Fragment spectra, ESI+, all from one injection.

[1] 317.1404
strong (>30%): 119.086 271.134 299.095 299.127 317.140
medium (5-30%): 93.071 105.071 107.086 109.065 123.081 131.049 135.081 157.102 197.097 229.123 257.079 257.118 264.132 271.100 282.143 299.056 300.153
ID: Tentative composition C18H21O5+. This scan alone may not settle the call. RT = 3.6 min.
Assigned peaks: 93.071: C7H9+ | 105.071: C8H9+ | 107.086: C8H11+ | 109.065: C7H9O+ | 119.086: C9H11+ | 123.081: C8H11O+ | 131.049: C9H7O+ | 135.081: C9H11O+ | 157.102: C12H13+ | 197.097: C14H13O+ | 229.123: C15H17O2+ (C3H4O3 lost) | 257.118: C16H17O3+ (C2H4O2 lost) | 271.134: C17H19O3+ (CH2O2 lost) | 317.140: precursor

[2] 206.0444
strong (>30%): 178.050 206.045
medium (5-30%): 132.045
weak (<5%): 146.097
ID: [M+H]+ of C10H7NO4; best candidate, uncertain: xanthurenic acid, O=C(O)c1cc(O)c2cccc(O)c2n1. RT = 2.7 min.
Assigned peaks: 132.045: C8H6NO+ (C2H2O3 lost) | 178.050: C9H8NO3+ (CO lost) | 206.045: precursor
Possible structures for C10H7NO4 [M+H]+ (probability): xanthurenic acid, O=C(O)c1cc(O)c2cccc(O)c2n1 0.58 | 6-hydroxykynurenic acid, O=C(O)c1cc(=O)c2cc(O)ccc2[nH]1 0.05 | none of these 0.37

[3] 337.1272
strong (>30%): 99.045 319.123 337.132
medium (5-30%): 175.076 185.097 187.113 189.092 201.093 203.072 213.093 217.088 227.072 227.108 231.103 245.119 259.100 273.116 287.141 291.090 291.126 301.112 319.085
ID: Fragments with one fitting formula: 99.045 C5H7O2+. No formula scored well. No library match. RT = 3.0 min

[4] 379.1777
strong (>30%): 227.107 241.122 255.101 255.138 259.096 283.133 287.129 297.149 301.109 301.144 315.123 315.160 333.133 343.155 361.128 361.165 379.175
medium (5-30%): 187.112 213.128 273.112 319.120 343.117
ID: Likely calcium adduct ion: CaC16H34NO4Cl+. RT = 3.6 min

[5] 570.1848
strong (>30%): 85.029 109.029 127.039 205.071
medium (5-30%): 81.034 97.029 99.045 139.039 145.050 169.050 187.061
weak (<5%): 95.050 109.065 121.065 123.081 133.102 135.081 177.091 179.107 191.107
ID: C25H32NO14+; most likely C25H28O14 as [M+NH4]+. No structure assigned. RT = 4.1 min.
Assigned peaks: 81.034: C5H5O+ | 85.029: C4H5O2+ | 97.029: C5H5O2+ | 99.045: C5H7O2+ | 109.029: C6H5O2+ | 127.039: C6H7O3+ | 139.039: C7H7O3+ | 145.050: C6H9O4+ | 169.050: C8H9O4+ | 187.061: C8H11O5+ | 205.071: C8H13O6+

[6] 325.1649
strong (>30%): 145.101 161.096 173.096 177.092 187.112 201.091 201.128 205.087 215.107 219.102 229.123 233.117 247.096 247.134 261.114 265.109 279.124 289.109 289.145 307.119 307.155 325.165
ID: Composition C17H25O6+; not identified further. RT = 3.5 min.
Assigned peaks: 145.101: C11H13+ | 161.096: C11H13O+ | 173.096: C12H13O+ | 177.092: C11H13O2+ | 187.112: C13H15O+ | 201.128: C14H17O+ | 205.087: C12H13O3+ | 215.107: C14H15O2+ | 219.102: C13H15O3+ | 229.123: C15H17O2+ (C2H8O4 lost) | 233.117: C14H17O3+ (C3H8O3 lost) | 247.134: C15H19O3+ (C2H6O3 lost) | 261.114: C15H17O4+ (C2H8O2 lost) | 265.109: C14H17O5+ (C3H8O lost) | 279.124: C15H19O5+ (C2H6O lost) | 289.145: C17H21O4+ (2 H2O lost) | 307.155: C17H23O5+ (H2O lost) | 325.165: precursor

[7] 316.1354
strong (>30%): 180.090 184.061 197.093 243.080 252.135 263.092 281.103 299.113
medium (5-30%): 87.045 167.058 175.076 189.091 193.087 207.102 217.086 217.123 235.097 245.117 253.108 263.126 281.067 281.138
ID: Fragments with one fitting formula: 87.045 C4H7O2+. No formula scored well. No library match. RT = 2.8 min

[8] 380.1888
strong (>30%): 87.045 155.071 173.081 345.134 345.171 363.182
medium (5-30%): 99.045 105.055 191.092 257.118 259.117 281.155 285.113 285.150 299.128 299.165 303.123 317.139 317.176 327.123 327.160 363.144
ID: Fragments with one fitting formula: 105.055 C4H9O3+, 99.045 C5H7O2+, 87.045 C4H7O2+. No formula scored well. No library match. RT = 4.0 min

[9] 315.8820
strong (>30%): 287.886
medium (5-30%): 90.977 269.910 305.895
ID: Likely inorganic or metal-containing ion. RT = 0.6 min

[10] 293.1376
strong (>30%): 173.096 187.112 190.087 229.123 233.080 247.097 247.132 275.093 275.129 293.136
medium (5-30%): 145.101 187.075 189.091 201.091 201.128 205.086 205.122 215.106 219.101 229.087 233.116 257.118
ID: Composition C16H21O5+; not identified further. This scan alone may not settle the call. RT = 3.5 min.
Assigned peaks: 145.101: C11H13+ | 173.096: C12H13O+ | 187.075: C12H11O2+ | 187.112: C13H15O+ | 189.091: C12H13O2+ | 201.091: C13H13O2+ (C3H8O3 lost) | 201.128: C14H17O+ (C2H4O4 lost) | 229.087: C14H13O3+ (C2H8O2 lost) | 229.123: C15H17O2+ (CH2O2 + H2O lost) | 247.097: C14H15O4+ (C2H6O lost) | 257.118: C16H17O3+ (2 H2O lost) | 275.129: C16H19O4+ (H2O lost) | 293.136: precursor

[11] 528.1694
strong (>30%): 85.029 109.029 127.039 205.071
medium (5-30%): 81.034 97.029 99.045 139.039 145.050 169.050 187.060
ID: Fragments with one fitting formula: 109.029 C6H5O2+, 99.045 C5H7O2+, 97.029 C5H5O2+, 85.029 C4H5O2+, 81.034 C5H5O+. Ranked ion formulas (unconfirmed): C23H30NO13+ 0.34; C27H30NO8S+ 0.13. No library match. RT = 3.7 min

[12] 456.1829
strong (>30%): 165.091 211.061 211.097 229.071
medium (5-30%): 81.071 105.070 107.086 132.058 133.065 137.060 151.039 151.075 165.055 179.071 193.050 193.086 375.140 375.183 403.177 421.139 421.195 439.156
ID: Fragments with one fitting formula: 107.086 C8H11+, 105.070 C8H9+, 81.071 C6H9+. No formula scored well. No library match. RT = 3.9 min

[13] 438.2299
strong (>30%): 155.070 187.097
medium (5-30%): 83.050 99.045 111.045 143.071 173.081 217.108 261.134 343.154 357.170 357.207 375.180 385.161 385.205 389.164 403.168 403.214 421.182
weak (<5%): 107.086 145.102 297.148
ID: Fragments with one fitting formula: 99.045 C5H7O2+, 83.050 C5H7O+. Ranked ion formulas (unconfirmed): C26H32NO5+ 0.09. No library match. RT = 4.3 min

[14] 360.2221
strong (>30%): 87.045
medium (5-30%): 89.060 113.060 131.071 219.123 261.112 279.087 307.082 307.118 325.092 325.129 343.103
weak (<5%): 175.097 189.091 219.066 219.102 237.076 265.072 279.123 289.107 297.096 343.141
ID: Fragments with one fitting formula: 89.060 C4H9O2+, 87.045 C4H7O2+. Ranked ion formulas (unconfirmed): C18H34NO4S+ 0.09. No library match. RT = 2.7 min

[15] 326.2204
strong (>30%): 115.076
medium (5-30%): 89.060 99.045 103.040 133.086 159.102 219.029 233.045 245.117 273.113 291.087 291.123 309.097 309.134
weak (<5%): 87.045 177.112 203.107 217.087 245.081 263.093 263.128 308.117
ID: Fragments with one fitting formula: 103.040 C4H7O3+, 99.045 C5H7O2+, 89.060 C4H9O2+. No formula scored well. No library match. RT = 3.2 min

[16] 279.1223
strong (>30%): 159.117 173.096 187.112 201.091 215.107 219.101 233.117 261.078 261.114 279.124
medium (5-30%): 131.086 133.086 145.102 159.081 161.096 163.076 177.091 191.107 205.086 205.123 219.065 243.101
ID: Composition C15H19O5+; not identified further. This scan alone may not settle the call. RT = 3.6 min.
Assigned peaks: 131.086: C10H11+ | 133.086: C6H13O3+ | 145.102: C11H13+ | 159.081: C11H11O+ | 159.117: C12H15+ | 161.096: C11H13O+ | 163.076: C10H11O2+ | 173.096: C12H13O+ | 177.091: C11H13O2+ | 187.112: C13H15O+ (C2H4O4 lost) | 191.107: C12H15O2+ (C3H4O3 lost) | 201.091: C13H13O2+ (C2H6O3 lost) | 205.086: C12H13O3+ (C3H6O2 lost) | 205.123: C13H17O2+ (C2H2O3 lost) | 215.107: C14H15O2+ (CH2O2 + H2O lost) | 219.065: C12H11O4+ (C3H8O lost) | 233.117: C14H17O3+ (CH2O2 lost) | 261.114: C15H17O4+ (H2O lost) | 279.124: precursor

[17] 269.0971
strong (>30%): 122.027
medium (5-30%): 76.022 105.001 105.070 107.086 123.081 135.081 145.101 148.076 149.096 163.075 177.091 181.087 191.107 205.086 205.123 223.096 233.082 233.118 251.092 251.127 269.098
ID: Fragments with one fitting formula: 145.101 C11H13+, 107.086 C8H11+, 105.070 C8H9+. No formula scored well. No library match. RT = 3.1 min

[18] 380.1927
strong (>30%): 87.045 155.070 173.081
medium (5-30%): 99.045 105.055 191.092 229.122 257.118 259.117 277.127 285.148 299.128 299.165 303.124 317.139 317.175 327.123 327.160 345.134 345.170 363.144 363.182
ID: Fragments with one fitting formula: 105.055 C4H9O3+, 99.045 C5H7O2+, 87.045 C4H7O2+. No formula scored well. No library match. RT = 4.0 min

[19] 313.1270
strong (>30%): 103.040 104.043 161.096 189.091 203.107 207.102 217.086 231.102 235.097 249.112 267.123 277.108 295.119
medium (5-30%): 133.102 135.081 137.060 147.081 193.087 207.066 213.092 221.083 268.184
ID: Neutral losses: CH2O2 to 267.123, CH2O2 + H2O to 249.112. Ranked ion formulas (unconfirmed): C15H21O7+ 0.82. If right, neutral C15H20O7, [M+H]+. Under C15H21O7+: peaks explained: 295.119 C15H19O6+, 277.108 C15H17O5+, 267.123 C14H19O5+, 249.112 C14H17O4+, 235.097 C13H15O4+, 231.102 C14H15O3+, 221.083 C12H13O4+, 217.086 C13H13O3+, 213.092 C14H13O2+, 207.102 C12H15O3+, 207.066 C11H11O4+, 203.107 C13H15O2+, 193.087 C11H13O3+, 189.091 C12H13O2+, 161.096 C11H13O+, 147.081 C10H11O+, 137.060 C8H9O2+, 135.081 C9H11O+, 133.102 C10H13+, 103.040 C4H7O3+. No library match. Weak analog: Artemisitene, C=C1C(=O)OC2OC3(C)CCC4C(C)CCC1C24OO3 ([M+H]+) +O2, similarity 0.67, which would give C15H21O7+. RT = 2.9 min

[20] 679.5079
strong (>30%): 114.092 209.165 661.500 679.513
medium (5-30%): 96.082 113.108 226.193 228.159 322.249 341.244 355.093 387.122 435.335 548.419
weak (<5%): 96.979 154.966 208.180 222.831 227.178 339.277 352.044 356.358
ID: Tentative composition C36H67N6O6+. This scan alone may not settle the call. RT = 3.5 min.
Assigned peaks: 96.082: C6H10N+ | 113.108: C6H13N2+ | 114.092: C6H12NO+ | 209.165: C12H21N2O+ | 226.193: C12H24N3O+ | 228.159: C12H22NO3+ | 339.277: C18H35N4O2+ | 341.244: C18H33N2O4+ | 435.335: C24H43N4O3+ | 548.419: C30H54N5O4+ | 679.513: precursor

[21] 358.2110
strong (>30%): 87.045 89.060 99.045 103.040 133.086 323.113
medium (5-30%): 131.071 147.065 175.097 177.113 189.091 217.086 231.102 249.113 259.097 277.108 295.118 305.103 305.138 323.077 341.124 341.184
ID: Fragments with one fitting formula: 103.040 C4H7O3+, 99.045 C5H7O2+, 89.060 C4H9O2+, 87.045 C4H7O2+. No formula scored well. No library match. RT = 2.9 min

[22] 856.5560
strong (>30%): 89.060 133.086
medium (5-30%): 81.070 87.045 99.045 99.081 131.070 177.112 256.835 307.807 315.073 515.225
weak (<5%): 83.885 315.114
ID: Fragments with one fitting formula: 99.081 C6H11O+, 99.045 C5H7O2+, 89.060 C4H9O2+, 87.045 C4H7O2+, 81.070 C6H9+. No formula scored well. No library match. RT = 3.8 min

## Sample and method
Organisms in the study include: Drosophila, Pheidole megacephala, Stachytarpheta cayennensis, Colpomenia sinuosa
Acquired on: Q Exactive
Preparation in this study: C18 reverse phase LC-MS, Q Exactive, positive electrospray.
Run details: material: seawater dissolved organic matter; latitude and longitude as deposited: 21.59 N, 157.96 W; method: C18 reverse phase, positive mode, Q Exactive; extract: methanol (100%)
Title: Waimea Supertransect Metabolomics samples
